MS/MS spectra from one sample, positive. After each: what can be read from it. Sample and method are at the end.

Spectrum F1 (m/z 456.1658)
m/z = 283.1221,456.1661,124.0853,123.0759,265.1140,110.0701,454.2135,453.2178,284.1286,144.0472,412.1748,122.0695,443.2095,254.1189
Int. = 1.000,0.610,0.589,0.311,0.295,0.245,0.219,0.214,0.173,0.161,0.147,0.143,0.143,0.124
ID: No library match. No confident formula. Losses from the precursor: CO2 to 412.1748. Observed at 2.7 min.

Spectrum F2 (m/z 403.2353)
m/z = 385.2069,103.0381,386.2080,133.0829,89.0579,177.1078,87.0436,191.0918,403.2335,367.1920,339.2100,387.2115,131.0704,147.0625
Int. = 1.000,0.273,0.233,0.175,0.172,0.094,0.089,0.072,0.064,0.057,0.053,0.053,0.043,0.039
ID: Likely magnesium adduct ion: MgC14H36N4O6Na+. Confidence 0.73. Observed at 2.6 min.

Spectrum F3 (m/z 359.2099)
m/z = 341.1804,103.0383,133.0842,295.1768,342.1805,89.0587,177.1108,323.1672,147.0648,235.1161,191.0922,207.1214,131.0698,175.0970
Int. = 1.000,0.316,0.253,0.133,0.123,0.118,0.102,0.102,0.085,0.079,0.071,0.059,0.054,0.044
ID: Likely magnesium adduct ion: MgC17H35O4S+. Confidence 0.81. Observed at 2.4 min.

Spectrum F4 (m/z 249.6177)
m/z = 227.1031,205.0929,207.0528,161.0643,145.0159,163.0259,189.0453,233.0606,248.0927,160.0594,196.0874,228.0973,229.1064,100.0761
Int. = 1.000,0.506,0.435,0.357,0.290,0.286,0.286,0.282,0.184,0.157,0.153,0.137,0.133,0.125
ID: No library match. No confident formula. Observed at 2.8 min.

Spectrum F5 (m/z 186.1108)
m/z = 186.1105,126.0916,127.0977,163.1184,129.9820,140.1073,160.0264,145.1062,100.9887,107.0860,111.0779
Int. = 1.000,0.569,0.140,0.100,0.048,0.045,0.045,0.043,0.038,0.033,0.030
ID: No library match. No confident formula. Fragments with one fitting formula: 126.0916 C7H12NO+. Observed at 2.7 min.

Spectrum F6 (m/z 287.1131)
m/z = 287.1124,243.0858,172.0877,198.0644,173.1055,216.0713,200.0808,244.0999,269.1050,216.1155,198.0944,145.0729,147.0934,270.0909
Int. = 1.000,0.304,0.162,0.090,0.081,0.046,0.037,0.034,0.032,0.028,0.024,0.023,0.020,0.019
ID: Likely formula C14H14N4O3 ([M+H]+, ion C14H15N4O3+). This scan alone may not settle the call. Confidence 0.76. Observed at 2.7 min.
Candidates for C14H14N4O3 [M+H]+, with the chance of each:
10-(2-hydroxyethyl)-7,8-dimethylbenzo[g]pteridine-2,4-dione, Cc1cc2nc3c(=O)[nH]c(=O)nc-3n(CCO)c2cc1C (39%)
10-(methoxymethyl)-7,8-dimethylbenzo[g]pteridine-2,4-dione, COCn1c2nc(=O)[nH]c(=O)c-2nc2cc(C)c(C)cc21 (4%)
none of these (57%)
Peak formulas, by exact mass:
172.0877 C12H12O+•
200.0808 C11H10N3O+ loss of C3H5NO2
243.0858 C12H11N4O2+ loss of C2H4O
287.1124 C14H15N4O3+ (precursor)

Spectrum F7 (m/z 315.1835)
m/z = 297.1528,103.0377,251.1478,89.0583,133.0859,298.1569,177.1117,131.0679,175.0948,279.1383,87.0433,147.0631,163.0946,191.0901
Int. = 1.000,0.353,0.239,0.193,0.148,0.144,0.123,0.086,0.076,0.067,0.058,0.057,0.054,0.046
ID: Likely magnesium adduct ion: MgC15H31O3S+. Confidence 0.50. Observed at 2.3 min.

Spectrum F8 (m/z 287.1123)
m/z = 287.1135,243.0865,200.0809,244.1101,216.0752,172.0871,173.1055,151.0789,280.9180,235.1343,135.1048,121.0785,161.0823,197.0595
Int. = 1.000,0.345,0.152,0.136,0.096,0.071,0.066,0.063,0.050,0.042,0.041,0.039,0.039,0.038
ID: Likely formula C14H14N4O3 ([M+H]+, ion C14H15N4O3+). This scan alone may not settle the call. Confidence 0.76. Observed at 2.7 min.
Candidates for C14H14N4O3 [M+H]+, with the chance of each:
10-(2-hydroxyethyl)-7,8-dimethylbenzo[g]pteridine-2,4-dione, Cc1cc2nc3c(=O)[nH]c(=O)nc-3n(CCO)c2cc1C (39%)
10-(methoxymethyl)-7,8-dimethylbenzo[g]pteridine-2,4-dione, COCn1c2nc(=O)[nH]c(=O)c-2nc2cc(C)c(C)cc21 (4%)
none of these (57%)
Peak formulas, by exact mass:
161.0823 C8H9N4+
172.0871 C10H10N3+
200.0809 C11H10N3O+ loss of C3H5NO2
216.0752 C11H10N3O2+ loss of C3H5NO
243.0865 C12H11N4O2+ loss of C2H4O
287.1135 C14H15N4O3+ (precursor)

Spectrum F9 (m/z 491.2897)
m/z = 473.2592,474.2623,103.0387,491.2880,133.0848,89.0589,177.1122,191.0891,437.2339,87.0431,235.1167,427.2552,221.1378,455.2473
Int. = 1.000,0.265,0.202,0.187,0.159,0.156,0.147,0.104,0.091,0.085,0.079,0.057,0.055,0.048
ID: Tentative composition C28H44O5P+. This spectrum alone may not be enough to confirm it. Observed at 2.8 min.

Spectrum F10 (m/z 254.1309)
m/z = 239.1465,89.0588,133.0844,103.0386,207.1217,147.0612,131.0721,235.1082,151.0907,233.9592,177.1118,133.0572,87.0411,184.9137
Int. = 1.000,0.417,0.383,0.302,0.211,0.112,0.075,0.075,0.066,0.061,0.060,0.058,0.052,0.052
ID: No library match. No confident formula. Observed at 2.0 min.

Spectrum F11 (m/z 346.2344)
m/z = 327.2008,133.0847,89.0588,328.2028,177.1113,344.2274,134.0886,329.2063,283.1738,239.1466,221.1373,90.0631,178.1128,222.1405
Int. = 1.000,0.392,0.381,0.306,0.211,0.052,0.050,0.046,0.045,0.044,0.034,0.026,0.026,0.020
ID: [M+NH4]+ of C14H30O8; best candidate, uncertain: heptaethylene glycol, OCCOCCOCCOCCOCCOCCOCCO. The selected precursor is its M+2 isotope peak. Confidence 0.58. Observed at 2.4 min.

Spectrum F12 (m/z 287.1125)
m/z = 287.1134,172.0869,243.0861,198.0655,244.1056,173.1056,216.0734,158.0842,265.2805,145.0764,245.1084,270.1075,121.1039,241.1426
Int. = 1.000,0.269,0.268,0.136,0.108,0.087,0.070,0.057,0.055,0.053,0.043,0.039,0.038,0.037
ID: Likely formula C14H14N4O3 ([M+H]+, ion C14H15N4O3+). This scan alone may not settle the call. Confidence 0.76. Observed at 2.7 min.
Candidates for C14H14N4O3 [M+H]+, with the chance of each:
10-(2-hydroxyethyl)-7,8-dimethylbenzo[g]pteridine-2,4-dione, Cc1cc2nc3c(=O)[nH]c(=O)nc-3n(CCO)c2cc1C (39%)
10-(methoxymethyl)-7,8-dimethylbenzo[g]pteridine-2,4-dione, COCn1c2nc(=O)[nH]c(=O)c-2nc2cc(C)c(C)cc21 (4%)
none of these (57%)
Peak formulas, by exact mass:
145.0764 C9H9N2+
158.0842 C10H10N2+•
172.0869 C10H10N3+
198.0655 C11H8N3O+ loss of C3H7NO2
243.0861 C12H11N4O2+ loss of C2H4O
287.1134 C14H15N4O3+ (precursor)

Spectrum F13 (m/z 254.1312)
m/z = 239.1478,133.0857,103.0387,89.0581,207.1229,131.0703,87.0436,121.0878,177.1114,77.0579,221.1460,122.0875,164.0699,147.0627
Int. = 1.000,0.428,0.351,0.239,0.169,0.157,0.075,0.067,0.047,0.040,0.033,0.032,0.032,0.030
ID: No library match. No confident formula. Observed at 2.0 min.

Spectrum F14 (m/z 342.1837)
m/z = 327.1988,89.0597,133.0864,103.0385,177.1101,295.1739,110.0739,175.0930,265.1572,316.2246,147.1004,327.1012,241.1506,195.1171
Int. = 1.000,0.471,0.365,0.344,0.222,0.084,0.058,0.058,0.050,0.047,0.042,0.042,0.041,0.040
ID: Likely magnesium adduct ion: MgC18H28N3S+. Confidence 0.64. Observed at 2.5 min.

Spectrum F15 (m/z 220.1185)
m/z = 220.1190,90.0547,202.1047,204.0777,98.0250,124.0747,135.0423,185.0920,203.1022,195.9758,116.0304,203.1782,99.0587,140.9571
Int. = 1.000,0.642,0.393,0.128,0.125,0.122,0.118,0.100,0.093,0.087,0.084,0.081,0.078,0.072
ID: [M+H]+ of C9H17NO5; a weak lead is pantothenic acid, CC(C)(CO)C(O)C(=O)NCCC(=O)O or something close to it. Observed at 1.2 min.

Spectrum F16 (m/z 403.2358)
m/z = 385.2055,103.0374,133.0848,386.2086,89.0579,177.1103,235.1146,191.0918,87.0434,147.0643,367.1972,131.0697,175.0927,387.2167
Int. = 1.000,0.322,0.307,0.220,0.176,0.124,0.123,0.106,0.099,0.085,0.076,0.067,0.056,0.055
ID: Likely magnesium adduct ion: MgC14H36N4O6Na+. Confidence 0.73. Observed at 2.6 min.

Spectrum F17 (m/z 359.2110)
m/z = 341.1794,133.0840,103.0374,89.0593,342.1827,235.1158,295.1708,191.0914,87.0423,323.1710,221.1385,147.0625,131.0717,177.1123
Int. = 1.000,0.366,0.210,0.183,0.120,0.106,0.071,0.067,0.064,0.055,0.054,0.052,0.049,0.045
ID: Likely magnesium adduct ion: MgC17H35O4S+. Confidence 0.81. Observed at 2.4 min.

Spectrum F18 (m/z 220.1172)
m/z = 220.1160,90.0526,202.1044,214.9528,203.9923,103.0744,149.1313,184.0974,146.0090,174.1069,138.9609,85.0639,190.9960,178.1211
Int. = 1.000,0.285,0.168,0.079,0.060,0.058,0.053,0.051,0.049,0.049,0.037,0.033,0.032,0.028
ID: Ion formula C9H18NO5+; adduct and structure open. This scan alone may not settle the call. Observed at 1.1 min.

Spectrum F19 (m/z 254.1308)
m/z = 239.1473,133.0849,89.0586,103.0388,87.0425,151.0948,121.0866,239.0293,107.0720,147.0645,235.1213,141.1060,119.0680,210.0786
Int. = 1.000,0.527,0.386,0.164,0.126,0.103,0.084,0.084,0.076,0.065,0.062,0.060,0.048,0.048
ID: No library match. No confident formula. Observed at 2.0 min.

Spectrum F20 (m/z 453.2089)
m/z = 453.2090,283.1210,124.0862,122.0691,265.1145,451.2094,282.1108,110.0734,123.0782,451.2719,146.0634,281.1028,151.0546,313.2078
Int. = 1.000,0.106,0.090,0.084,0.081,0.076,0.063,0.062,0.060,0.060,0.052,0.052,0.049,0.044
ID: Tentative composition C24H31F2O6+. This scan alone may not settle the call. Observed at 2.6 min.

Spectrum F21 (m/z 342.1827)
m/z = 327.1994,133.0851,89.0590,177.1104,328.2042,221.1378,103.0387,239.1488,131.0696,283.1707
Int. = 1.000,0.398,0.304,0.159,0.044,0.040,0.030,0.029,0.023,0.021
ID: Likely magnesium adduct ion: MgC18H28N3S+. Confidence 0.64. Observed at 2.4 min.

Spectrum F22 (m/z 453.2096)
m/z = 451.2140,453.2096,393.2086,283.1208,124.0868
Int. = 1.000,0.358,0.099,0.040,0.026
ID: Tentative composition C18H38KO10+. Another ion of the same compound would help confirm this. Much of the strong signal is not assigned to this ion. Observed at 2.7 min.

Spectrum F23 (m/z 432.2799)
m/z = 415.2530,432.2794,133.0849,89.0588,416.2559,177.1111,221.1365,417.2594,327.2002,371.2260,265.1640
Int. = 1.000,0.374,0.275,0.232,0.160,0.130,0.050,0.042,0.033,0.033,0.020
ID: [M+NH4]+ of C18H38O10, probably Nonaethylene glycol, OCCOCCOCCOCCOCCOCCOCCOCCOCCO. Confidence 0.87. Observed at 2.6 min.
Candidates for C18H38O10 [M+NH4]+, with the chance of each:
Nonaethylene glycol, OCCOCCOCCOCCOCCOCCOCCOCCOCCO (87%)
none of these (13%)
Peak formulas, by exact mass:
89.0588 C4H9O2+ (*CCOCCO)
133.0849 C6H13O3+ (*CCOCCOCCO)
415.2530 C18H39O10+ loss of NH3
432.2794 C18H42NO10+ (precursor)

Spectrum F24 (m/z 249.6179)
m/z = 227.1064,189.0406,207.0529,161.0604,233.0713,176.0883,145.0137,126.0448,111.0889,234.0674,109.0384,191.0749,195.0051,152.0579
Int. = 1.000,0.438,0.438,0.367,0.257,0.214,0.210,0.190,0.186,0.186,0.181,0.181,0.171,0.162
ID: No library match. No confident formula. Observed at 2.8 min.

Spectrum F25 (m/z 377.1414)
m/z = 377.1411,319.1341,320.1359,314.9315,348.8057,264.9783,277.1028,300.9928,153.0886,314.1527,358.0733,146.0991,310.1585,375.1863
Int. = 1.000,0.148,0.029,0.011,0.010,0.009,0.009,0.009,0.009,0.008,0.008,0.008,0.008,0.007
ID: Tentative composition C14H26NaO10+. This scan alone may not settle the call. Confidence 0.90. Observed at 2.4 min.
Peak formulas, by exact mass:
153.0886 C7H14NaO2+
319.1341 C12H24NaO8+ loss of C2H2O2
377.1411 C14H26NaO10+ (precursor)

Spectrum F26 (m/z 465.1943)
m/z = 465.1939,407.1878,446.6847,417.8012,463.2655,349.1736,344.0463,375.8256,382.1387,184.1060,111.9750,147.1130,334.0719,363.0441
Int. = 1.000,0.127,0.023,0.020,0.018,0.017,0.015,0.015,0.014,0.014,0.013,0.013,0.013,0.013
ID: Tentative composition C18H34NaO12+. This scan alone may not settle the call. Observed at 2.7 min.

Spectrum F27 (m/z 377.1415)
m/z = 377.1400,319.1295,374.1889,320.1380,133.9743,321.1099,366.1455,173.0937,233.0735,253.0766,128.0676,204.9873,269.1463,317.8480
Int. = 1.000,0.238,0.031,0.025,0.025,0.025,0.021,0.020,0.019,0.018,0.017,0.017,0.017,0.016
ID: Tentative composition C14H26NaO10+. This scan alone may not settle the call. Observed at 2.4 min.

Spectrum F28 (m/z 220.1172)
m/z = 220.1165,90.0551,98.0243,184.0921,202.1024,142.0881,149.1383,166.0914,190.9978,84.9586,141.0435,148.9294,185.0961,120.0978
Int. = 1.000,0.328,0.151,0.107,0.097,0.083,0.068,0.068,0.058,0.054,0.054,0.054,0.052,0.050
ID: Likely formula C9H17NO5 ([M+H]+, ion C9H18NO5+). Observed at 1.1 min.

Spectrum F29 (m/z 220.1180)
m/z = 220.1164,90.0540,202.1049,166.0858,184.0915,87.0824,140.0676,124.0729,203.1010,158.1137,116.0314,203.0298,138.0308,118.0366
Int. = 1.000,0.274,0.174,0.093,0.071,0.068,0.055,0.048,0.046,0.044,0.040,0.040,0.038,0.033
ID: Ion formula C9H18NO5+; adduct and structure open. This scan alone may not settle the call. Observed at 1.2 min.

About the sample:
Source: Homo sapiens
Acquired on: maXis impact HD
Sample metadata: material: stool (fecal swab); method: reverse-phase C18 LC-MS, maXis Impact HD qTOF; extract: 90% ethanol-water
Study: American Gut Phase 1 - Metabolomics
Tags: human, stool, fecal, metabolome
